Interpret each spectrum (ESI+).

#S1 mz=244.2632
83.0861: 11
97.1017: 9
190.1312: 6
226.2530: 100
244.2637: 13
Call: Tentatively the lipid SPB 15:0;O (C15H33NO, [M+H]+). (p = 0.59). tR 578 s.
Annotated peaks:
  244.2637 C15H34NO+ (precursor)
  226.2530 C15H32N+ (H2O lost)
  97.1017 C7H13+
  83.0861 C6H11+

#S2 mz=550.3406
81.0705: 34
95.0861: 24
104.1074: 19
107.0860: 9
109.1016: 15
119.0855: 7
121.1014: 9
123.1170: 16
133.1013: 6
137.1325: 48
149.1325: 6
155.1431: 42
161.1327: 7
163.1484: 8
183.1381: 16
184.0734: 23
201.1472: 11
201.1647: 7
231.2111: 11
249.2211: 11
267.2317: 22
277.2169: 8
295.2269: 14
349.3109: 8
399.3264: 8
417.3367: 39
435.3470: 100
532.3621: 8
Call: Likely formula C27H48O8S ([M+NH4]+, ion C27H52NO8S+). (p = 0.89). tR 578 s.
Annotated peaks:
  349.3109 C23H41O2+
  295.2269 C18H31O3+
  277.2169 C18H29O2+
  231.2111 C17H27+
  201.1647 C15H21+
  184.0734 C9H12O4+•
  183.1381 C11H19O2+
  163.1484 C12H19+
  161.1327 C12H17+
  155.1431 C10H19O+
  149.1325 C11H17+
  137.1325 C10H17+
  123.1170 C9H15+
  121.1014 C9H13+
  119.0855 C9H11+
  109.1016 C8H13+
  107.0860 C8H11+
  95.0861 C7H11+
  81.0705 C6H9+

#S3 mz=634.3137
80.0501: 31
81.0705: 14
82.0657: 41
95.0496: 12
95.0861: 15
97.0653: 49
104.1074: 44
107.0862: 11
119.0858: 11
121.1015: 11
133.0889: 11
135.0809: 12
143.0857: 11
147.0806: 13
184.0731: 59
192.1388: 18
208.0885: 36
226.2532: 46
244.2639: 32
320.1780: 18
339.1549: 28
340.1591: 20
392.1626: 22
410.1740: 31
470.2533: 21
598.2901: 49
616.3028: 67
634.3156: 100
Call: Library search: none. No formula scored well. Fragments with one fitting formula: 147.0806 C10H11O+, 143.0857 C11H11+, 135.0809 C9H11O+, 121.1015 C9H13+, 119.0858 C9H11+, 107.0862 C8H11+, 104.1074 C5H14NO+, 97.0653 C6H9O+, 95.0861 C7H11+, 95.0496 C6H7O+, 82.0657 C5H8N+, 81.0705 C6H9+, 80.0501 C5H6N+. tR 576 s.

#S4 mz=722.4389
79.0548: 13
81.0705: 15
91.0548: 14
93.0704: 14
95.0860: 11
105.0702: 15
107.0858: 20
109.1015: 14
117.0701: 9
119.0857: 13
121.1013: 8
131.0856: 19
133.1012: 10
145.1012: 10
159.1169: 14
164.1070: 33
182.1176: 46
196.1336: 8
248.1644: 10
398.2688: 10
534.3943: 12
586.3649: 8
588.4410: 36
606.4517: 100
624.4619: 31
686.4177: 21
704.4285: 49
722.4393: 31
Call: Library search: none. No formula scored well. Fragments with one fitting formula: 131.0856 C10H11+, 121.1013 C9H13+, 119.0857 C9H11+, 117.0701 C9H9+, 109.1015 C8H13+, 107.0858 C8H11+, 105.0702 C8H9+, 95.0860 C7H11+, 93.0704 C7H9+, 91.0548 C7H7+, 81.0705 C6H9+, 79.0548 C6H7+. tR 580 s.

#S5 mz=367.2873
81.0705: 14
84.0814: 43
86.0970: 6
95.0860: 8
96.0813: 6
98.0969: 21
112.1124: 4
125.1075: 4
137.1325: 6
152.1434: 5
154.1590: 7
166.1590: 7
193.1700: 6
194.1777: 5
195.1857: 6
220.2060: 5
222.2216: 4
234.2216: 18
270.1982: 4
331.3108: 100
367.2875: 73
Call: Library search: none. No formula scored well. Precursor loses HCl to 331.3108. Fragments with one fitting formula: 137.1325 C10H17+, 98.0969 C6H12N+, 96.0813 C6H10N+, 95.0860 C7H11+, 86.0970 C5H12N+, 84.0814 C5H10N+, 81.0705 C6H9+. tR 584 s.

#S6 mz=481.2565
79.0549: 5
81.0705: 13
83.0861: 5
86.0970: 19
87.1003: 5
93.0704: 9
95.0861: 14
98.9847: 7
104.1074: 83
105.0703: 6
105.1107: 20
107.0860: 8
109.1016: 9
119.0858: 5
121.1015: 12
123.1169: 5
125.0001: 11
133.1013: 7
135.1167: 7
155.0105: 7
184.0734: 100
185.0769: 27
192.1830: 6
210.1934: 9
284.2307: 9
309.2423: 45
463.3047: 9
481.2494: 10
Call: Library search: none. No formula scored well. Fragments with one fitting formula: 123.1169 C9H15+, 121.1015 C9H13+, 119.0858 C9H11+, 109.1016 C8H13+, 107.0860 C8H11+, 105.0703 C8H9+, 104.1074 C5H14NO+, 95.0861 C7H11+, 93.0704 C7H9+, 86.0970 C5H12N+, 83.0861 C6H11+, 81.0705 C6H9+, 79.0549 C6H7+. tR 579 s.

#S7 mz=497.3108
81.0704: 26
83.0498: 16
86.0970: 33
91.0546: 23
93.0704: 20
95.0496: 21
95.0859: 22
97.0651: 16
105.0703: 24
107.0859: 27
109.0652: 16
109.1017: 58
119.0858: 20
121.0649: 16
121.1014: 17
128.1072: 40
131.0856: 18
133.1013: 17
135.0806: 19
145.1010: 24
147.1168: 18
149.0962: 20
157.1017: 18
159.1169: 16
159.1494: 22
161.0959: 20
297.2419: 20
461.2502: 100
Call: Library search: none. No formula scored well. Fragments with one fitting formula: 159.1494 C8H19N2O+, 159.1169 C12H15+, 157.1017 C12H13+, 149.0962 C10H13O+, 135.0806 C9H11O+, 131.0856 C10H11+, 128.1072 C7H14NO+, 121.1014 C9H13+, 121.0649 C8H9O+, 119.0858 C9H11+, 109.1017 C8H13+, 109.0652 C7H9O+, 107.0859 C8H11+, 105.0703 C8H9+, 97.0651 C6H9O+, 95.0859 C7H11+, 95.0496 C6H7O+, 93.0704 C7H9+, 91.0546 C7H7+, 86.0970 C5H12N+, 83.0498 C5H7O+, 81.0704 C6H9+. tR 580 s.

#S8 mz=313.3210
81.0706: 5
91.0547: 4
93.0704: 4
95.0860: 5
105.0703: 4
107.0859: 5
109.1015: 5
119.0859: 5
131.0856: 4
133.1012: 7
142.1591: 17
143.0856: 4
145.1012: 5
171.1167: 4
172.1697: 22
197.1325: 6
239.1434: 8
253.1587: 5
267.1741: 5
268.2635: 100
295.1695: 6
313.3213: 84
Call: Likely formula C19H40N2O ([M+H]+, ion C19H41N2O+). This scan alone may not settle the call. (p = 0.89). tR 582 s.
Annotated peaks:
  313.3213 C19H41N2O+ (precursor)
  268.2635 C17H34NO+ (C2H7N lost)
  172.1697 C10H22NO+
  142.1591 C9H20N+
  119.0859 C9H11+
  109.1015 C8H13+
  107.0859 C8H11+
  105.0703 C8H9+
  95.0860 C7H11+
  93.0704 C7H9+
  91.0547 C7H7+
  81.0706 C6H9+

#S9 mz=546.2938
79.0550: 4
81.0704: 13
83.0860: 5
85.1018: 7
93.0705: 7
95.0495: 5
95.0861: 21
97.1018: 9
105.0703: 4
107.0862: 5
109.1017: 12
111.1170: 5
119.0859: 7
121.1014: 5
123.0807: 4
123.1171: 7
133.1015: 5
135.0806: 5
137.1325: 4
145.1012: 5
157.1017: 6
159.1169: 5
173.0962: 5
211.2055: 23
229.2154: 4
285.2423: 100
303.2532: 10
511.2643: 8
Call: Ion formula probably C23H48NO11S+. tR 576 s.

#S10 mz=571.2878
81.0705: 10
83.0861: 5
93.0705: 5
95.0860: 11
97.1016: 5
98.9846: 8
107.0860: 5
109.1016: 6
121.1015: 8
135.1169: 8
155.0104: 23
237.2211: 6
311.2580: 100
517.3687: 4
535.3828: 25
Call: Ion formula C25H48O12P+; adduct and structure open. tR 582 s.

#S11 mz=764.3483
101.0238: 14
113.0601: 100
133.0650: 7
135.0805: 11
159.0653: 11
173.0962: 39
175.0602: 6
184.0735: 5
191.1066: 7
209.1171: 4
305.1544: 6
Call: Likely formula C38H50O15 ([M+NH4]+, ion C38H54NO15+). (p = 0.73). tR 580 s.
Annotated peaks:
  305.1544 C21H21O2+
  209.1171 C12H17O3+
  191.1066 C12H15O2+
  175.0602 C7H11O5+
  173.0962 C12H13O+
  159.0653 C7H11O4+
  135.0805 C9H11O+
  133.0650 C9H9O+
  113.0601 C6H9O2+
  101.0238 C4H5O3+

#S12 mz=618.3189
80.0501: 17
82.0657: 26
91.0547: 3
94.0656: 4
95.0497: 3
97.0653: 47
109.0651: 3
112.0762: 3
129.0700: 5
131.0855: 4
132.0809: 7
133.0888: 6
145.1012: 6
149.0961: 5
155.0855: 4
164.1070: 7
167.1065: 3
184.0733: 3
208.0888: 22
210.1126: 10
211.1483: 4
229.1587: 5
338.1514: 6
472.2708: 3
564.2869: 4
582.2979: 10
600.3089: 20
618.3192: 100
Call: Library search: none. No formula scored well. Fragments with one fitting formula: 149.0961 C10H13O+, 132.0809 C9H10N+, 129.0700 C10H9+, 112.0762 C6H10NO+, 109.0651 C7H9O+, 97.0653 C6H9O+, 95.0497 C6H7O+, 94.0656 C6H8N+, 91.0547 C7H7+, 82.0657 C5H8N+, 80.0501 C5H6N+. tR 579 s.

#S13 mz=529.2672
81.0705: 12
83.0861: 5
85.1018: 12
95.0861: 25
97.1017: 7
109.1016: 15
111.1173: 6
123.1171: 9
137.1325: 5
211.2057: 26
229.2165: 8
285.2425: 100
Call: Likely the lipid SQMG 14:0 (C23H44O11S, [M+H]+). (p = 0.83). tR 581 s.
Annotated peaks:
  285.2425 C17H33O3+
  229.2165 C14H29O2+
  211.2057 C14H27O+
  137.1325 C10H17+
  123.1171 C9H15+
  111.1173 C8H15+
  109.1016 C8H13+
  97.1017 C7H13+
  95.0861 C7H11+
  85.1018 C6H13+
  83.0861 C6H11+
  81.0705 C6H9+

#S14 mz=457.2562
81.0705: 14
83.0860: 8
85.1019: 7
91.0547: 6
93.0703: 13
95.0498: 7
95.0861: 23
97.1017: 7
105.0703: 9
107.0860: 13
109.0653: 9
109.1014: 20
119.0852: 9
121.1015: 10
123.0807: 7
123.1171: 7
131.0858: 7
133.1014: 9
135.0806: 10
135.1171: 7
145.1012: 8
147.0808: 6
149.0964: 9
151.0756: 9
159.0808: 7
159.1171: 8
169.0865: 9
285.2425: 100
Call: Likely the lipid LPG 14:0 (C20H41O9P, [M+H]+). (p = 0.82). tR 581 s.
Annotated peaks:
  285.2425 C17H33O3+
  169.0865 C9H13O3+
  159.1171 C12H15+
  159.0808 C11H11O+
  151.0756 C9H11O2+
  149.0964 C10H13O+
  147.0808 C10H11O+
  135.1171 C10H15+
  135.0806 C9H11O+
  131.0858 C10H11+
  123.1171 C9H15+
  123.0807 C8H11O+
  121.1015 C9H13+
  119.0852 C9H11+
  109.1014 C8H13+
  109.0653 C7H9O+
  107.0860 C8H11+
  105.0703 C8H9+
  97.1017 C7H13+
  95.0861 C7H11+
  95.0498 C6H7O+
  93.0703 C7H9+
  91.0547 C7H7+
  85.1019 C6H13+
  83.0860 C6H11+
  81.0705 C6H9+

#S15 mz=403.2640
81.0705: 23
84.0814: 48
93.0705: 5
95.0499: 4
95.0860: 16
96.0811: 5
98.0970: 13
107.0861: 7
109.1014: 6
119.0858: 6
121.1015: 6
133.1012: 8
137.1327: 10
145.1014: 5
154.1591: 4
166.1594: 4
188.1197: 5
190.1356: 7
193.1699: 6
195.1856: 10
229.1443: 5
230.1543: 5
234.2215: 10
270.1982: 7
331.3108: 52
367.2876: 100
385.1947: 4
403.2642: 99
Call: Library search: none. No formula scored well. Precursor loses HCl to 367.2876. Fragments with one fitting formula: 137.1327 C10H17+, 121.1015 C9H13+, 119.0858 C9H11+, 109.1014 C8H13+, 107.0861 C8H11+, 98.0970 C6H12N+, 96.0811 C6H10N+, 95.0860 C7H11+, 93.0705 C7H9+, 84.0814 C5H10N+, 81.0705 C6H9+. tR 585 s.

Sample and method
Source given for the study: environmental samples
Instrument: Q Exactive
Preparation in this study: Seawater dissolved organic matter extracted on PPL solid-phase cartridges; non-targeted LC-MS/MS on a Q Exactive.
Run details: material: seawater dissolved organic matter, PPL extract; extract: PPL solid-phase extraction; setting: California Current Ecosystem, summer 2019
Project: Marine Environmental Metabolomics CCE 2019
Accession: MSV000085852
